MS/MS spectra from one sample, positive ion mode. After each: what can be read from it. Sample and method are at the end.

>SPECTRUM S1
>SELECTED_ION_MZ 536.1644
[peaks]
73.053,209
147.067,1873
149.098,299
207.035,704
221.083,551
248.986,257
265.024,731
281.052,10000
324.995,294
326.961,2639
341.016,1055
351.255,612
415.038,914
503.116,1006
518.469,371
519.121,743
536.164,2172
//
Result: Likely siloxane background ion. (p = 0.95). Retention 585 s.

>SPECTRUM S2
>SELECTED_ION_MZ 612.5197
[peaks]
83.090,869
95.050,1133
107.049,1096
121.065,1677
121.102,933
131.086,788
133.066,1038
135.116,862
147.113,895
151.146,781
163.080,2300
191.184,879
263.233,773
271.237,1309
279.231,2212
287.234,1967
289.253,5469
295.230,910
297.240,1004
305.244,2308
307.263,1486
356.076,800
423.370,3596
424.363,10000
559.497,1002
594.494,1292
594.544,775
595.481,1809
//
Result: Tentative composition C36H70NO6+. This scan alone may not settle the call. Retention 585 s.

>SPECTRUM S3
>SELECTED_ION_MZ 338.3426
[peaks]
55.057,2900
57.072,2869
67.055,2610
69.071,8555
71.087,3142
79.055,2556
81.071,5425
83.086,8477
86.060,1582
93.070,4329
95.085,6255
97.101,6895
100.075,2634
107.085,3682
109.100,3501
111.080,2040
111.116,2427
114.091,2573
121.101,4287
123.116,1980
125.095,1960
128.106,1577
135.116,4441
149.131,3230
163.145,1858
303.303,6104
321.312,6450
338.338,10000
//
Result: Formula candidates: C22H44NO+, score 0.87. Top candidate: [M+H]+ of C22H43NO. Assuming C22H44NO+: fragments: 303.303 C22H39+, 128.106 C7H14NO+, 123.116 C9H15+, 121.101 C9H13+, 114.091 C6H12NO+, 111.116 C8H15+, 111.080 C7H11O+, 109.100 C8H13+, 107.085 C8H11+, 100.075 C5H10NO+, 97.101 C7H13+, 95.085 C7H11+, 93.070 C7H9+, 86.060 C4H8NO+, 83.086 C6H11+, 81.071 C6H9+, 79.055 C6H7+, 71.087 C5H11+, 69.071 C5H9+, 67.055 C5H7+. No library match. Retention 586 s.

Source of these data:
Source given for the study: unidentified soil organisms
Acquired on: TripleTOF 5600
This injection: material: soil; method: positive mode, TripleTOF 5600
Study: Nitrogen deposition soil samples
Keywords: untargeted soil metabolomics
Repository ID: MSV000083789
